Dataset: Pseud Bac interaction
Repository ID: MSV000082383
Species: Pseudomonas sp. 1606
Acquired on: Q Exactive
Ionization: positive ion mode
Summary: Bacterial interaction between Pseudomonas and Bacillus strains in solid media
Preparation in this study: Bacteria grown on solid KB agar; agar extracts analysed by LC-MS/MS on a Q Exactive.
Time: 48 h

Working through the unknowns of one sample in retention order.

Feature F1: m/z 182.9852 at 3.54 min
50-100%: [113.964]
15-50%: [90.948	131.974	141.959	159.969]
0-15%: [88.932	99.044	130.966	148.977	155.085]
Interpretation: Reads as inorganic or metal-containing ion. Estimated probability 0.80.

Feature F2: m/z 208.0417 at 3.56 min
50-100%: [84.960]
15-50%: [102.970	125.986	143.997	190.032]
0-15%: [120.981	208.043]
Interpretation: Ion formula C10H10NO2S+; adduct and structure open. Possibly formed in the source. Some main peaks are unassigned, so the spectrum may be mixed.

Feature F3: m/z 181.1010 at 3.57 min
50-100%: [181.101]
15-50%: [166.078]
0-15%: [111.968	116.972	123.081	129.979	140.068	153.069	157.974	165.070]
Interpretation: Tentative composition C14H13+.

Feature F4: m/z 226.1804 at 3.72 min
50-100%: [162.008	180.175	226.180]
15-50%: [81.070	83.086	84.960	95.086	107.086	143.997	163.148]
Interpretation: Tentative composition C13H24NO2+. Estimated probability 0.80.
Fragment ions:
  m/z 81.070 C6H9+
  m/z 83.086 C6H11+
  m/z 95.086 C7H11+
  m/z 107.086 C8H11+
  m/z 163.148 C12H19+ loss of CH5NO2
  m/z 180.175 C12H22N+ loss of CH2O2
  m/z 226.180 precursor

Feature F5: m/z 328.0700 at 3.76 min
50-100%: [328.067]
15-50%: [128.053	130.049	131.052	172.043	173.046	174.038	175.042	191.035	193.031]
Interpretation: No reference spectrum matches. No formula scored well.

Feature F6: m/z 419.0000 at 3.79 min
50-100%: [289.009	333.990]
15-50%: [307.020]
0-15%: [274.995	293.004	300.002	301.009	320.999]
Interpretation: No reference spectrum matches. Formula candidates: C17H11N2O7S2+ 0.28.

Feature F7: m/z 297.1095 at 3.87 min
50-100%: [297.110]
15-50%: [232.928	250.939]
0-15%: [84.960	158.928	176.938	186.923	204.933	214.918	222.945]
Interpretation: Ion formula C16H18NaO4+; adduct and structure open. Another ion of the same compound would help confirm this.

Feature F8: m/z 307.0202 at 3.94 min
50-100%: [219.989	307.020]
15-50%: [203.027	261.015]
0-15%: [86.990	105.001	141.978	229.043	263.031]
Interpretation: Tentatively O=C(O)C1CSC(c2csc(-c3ccccc3O)n2)=N1 (C13H10N2O3S2, [M+H]+). Estimated probability 0.55.
Fragment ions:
  m/z 86.990 C3H3OS+
  m/z 105.001 C3H5O2S+
  m/z 141.978 C5H4NS2+
  m/z 203.027 C10H7N2OS+
  m/z 219.989 C10H6NOS2+ loss of C3H5NO2
  m/z 229.043 C12H9N2OS+ loss of CH2O2S
  m/z 261.015 C12H9N2OS2+ loss of CH2O2
  m/z 263.031 C12H11N2OS2+ loss of CO2
  m/z 307.020 precursor
Ranked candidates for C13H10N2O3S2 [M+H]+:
  0.55 O=C(O)C1CSC(c2csc(-c3ccccc3O)n2)=N1
  0.06 C=COc1ccc2nc(C3=NC(C(=O)O)CS3)sc2c1
  0.03 O=C(O)C1CSC(C=Cc2nc3ccc(O)cc3s2)=N1
  0.36 something else

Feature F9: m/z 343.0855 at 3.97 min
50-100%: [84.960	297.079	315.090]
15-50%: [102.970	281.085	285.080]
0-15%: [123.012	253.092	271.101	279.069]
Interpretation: Probably not a sample metabolite as such: calcium adduct ion, CaC17H19O5+. Estimated probability 0.76.

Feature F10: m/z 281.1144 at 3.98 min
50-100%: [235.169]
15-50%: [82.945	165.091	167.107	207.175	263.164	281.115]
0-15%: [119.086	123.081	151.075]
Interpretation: Ion formula C16H18NaO3+; adduct and structure open. Another ion of the same compound would help confirm this. Some main peaks are unassigned, so the spectrum may be mixed.

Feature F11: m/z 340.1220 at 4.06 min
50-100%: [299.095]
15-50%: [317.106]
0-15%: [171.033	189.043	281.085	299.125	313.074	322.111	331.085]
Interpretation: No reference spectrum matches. Formula candidates: C16H22NO5S+ 0.52. Top candidate: [M+H]+ of C16H21NO5S. If C16H22NO5S+: assigned ions: 299.095 C14H19O5S+, 281.085 C14H17O4S+, 171.033 C4H11O5S+.

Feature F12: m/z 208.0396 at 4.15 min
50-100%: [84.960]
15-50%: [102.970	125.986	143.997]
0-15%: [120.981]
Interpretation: Probably not a sample metabolite as such: calcium adduct ion, CaC7H10N3O2+. Estimated probability 0.80.

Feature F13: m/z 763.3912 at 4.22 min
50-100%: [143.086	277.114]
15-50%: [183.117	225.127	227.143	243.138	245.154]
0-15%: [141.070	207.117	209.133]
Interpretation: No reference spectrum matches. No formula scored well. Fragments with one fitting formula: 143.086 C11H11+, 141.070 C11H9+.

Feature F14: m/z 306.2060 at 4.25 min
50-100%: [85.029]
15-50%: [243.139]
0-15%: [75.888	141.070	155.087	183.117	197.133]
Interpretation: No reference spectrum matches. Formula candidates: C18H28NO3+ 0.85. Top candidate: [M+H]+ of C18H27NO3. If C18H28NO3+: assigned ions: 243.139 C16H19O2+, 197.133 C15H17+, 141.070 C11H9+, 85.029 C4H5O2+.

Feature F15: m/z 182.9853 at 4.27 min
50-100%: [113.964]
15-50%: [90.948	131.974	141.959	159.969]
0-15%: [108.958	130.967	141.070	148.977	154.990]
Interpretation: Reads as inorganic or metal-containing ion. Estimated probability 0.80.

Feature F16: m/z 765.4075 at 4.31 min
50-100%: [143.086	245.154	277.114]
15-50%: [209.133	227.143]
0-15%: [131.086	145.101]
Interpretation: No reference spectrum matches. No formula scored well. Fragments with one fitting formula: 145.101 C11H13+, 143.086 C11H11+.

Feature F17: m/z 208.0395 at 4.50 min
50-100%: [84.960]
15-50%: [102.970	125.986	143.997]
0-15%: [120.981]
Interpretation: Probably not a sample metabolite as such: calcium adduct ion, CaC7H10N3O2+. Estimated probability 0.80.

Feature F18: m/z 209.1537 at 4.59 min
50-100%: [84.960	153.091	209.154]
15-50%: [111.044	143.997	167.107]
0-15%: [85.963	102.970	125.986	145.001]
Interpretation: C13H21O2+; most likely C13H20O2 as [M+H]+. No structure assigned.

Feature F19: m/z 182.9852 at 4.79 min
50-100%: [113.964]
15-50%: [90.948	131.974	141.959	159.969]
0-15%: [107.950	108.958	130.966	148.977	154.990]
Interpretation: Reads as inorganic or metal-containing ion. Estimated probability 0.80.

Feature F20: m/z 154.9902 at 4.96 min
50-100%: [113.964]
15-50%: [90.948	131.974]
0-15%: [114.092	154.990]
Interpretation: Reads as inorganic or metal-containing ion. Estimated probability 0.80.

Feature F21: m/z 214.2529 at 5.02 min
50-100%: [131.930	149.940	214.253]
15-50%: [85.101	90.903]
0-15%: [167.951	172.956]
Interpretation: Tentative composition C14H32N+. Some main peaks are unassigned, so the spectrum may be mixed.

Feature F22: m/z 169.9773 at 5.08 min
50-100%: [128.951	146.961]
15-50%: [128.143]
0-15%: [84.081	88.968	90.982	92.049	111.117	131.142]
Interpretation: Reads as inorganic or metal-containing ion. Estimated probability 0.80.

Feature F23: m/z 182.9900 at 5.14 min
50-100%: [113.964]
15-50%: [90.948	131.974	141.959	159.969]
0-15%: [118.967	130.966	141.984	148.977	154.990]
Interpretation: Reads as inorganic or metal-containing ion. Estimated probability 0.80.

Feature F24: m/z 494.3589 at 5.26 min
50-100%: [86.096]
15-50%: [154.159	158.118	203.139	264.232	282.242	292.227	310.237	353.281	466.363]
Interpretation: C27H48N3O5+; most likely C27H47N3O5 as [M+H]+. No structure assigned. Estimated probability 0.81.
Fragment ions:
  m/z 86.096 C5H12N+
  m/z 154.159 C10H20N+
  m/z 158.118 C8H16NO2+
  m/z 203.139 C9H19N2O3+
  m/z 264.232 C17H30NO+
  m/z 282.242 C17H32NO2+
  m/z 292.227 C18H30NO2+
  m/z 310.237 C18H32NO3+
  m/z 353.281 C20H37N2O3+
  m/z 466.363 C26H48N3O4+ loss of CO

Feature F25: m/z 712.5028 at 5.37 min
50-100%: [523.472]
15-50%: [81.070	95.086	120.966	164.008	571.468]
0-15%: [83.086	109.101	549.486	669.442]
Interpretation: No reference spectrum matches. No formula scored well. Fragments with one fitting formula: 109.101 C8H13+, 95.086 C7H11+, 83.086 C6H11+, 81.070 C6H9+.

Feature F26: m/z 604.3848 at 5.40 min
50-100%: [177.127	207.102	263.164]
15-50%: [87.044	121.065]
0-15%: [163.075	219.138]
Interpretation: Likely Cc1cc(CCC(=O)OCCOCCOCCOC(=O)CCc2cc(C)c(O)c(C(C)(C)C)c2)cc(C(C)(C)C)c1O (C34H50O8, [M+NH4]+). Estimated probability 0.85.
Fragment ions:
  m/z 87.044 C4H7O2+
  m/z 121.065 C8H9O+
  m/z 163.075 C10H11O2+
  m/z 177.127 C12H17O+
  m/z 207.102 C12H15O3+
  m/z 219.138 C14H19O2+
  m/z 263.164 C16H23O3+
Ranked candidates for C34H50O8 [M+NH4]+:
  0.85 Cc1cc(CCC(=O)OCCOCCOCCOC(=O)CCc2cc(C)c(O)c(C(C)(C)C)c2)cc(C(C)(C)C)c1O
  0.15 something else

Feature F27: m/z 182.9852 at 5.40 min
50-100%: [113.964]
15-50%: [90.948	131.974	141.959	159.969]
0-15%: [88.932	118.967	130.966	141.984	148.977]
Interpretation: Reads as inorganic or metal-containing ion. Estimated probability 0.80.

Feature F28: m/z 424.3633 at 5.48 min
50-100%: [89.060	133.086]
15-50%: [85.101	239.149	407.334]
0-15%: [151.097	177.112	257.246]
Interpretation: Likely Laureth-5, CCCCCCCCCCCCOCCOCCOCCOCCOCCO or a close isomer (C22H46O6, [M+NH4]+). Estimated probability 0.81.
Fragment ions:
  m/z 85.101 C6H13+
  m/z 239.149 C10H23O6+
Ranked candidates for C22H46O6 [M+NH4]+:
  0.81 Laureth-5, CCCCCCCCCCCCOCCOCCOCCOCCOCCO
  0.19 something else

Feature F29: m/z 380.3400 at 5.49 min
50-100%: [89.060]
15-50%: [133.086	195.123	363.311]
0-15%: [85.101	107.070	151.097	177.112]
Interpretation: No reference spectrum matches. No formula scored well. Fragments with one fitting formula: 151.097 C6H15O4+, 133.086 C6H13O3+, 107.070 C4H11O3+, 89.060 C4H9O2+, 85.101 C6H13+. Commonly read as 133.086 (polyethylene glycol unit), 89.060 (polyethylene glycol unit), though other structures fit.

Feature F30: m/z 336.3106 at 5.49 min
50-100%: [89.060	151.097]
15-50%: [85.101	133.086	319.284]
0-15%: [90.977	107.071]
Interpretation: Likely Triethylene Glycol Monododecyl Ether, CCCCCCCCCCCCOCCOCCOCCO or a close isomer (C18H38O4, [M+NH4]+). Estimated probability 0.72.
Fragment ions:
  m/z 85.101 C6H13+
  m/z 107.071 C4H11O3+
  m/z 151.097 C6H15O4+
  m/z 319.284 C18H39O4+ loss of NH3
Ranked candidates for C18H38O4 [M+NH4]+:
  0.72 Triethylene Glycol Monododecyl Ether, CCCCCCCCCCCCOCCOCCOCCO
  0.06 2-[2-[2-(10-methylundecoxy)ethoxy]ethoxy]ethanol, CC(C)CCCCCCCCCOCCOCCOCCO
  0.05 2-[2-[2-(3-methylundecoxy)ethoxy]ethoxy]ethanol, CCCCCCCCC(C)CCOCCOCCOCCO
  0.04 2-[2-[2-(9-methylundecoxy)ethoxy]ethoxy]ethanol, CCC(C)CCCCCCCCOCCOCCOCCO
  0.03 2-[2-[2-(5-methylundecoxy)ethoxy]ethoxy]ethanol, CCCCCCC(C)CCCCOCCOCCOCCO
  0.10 something else
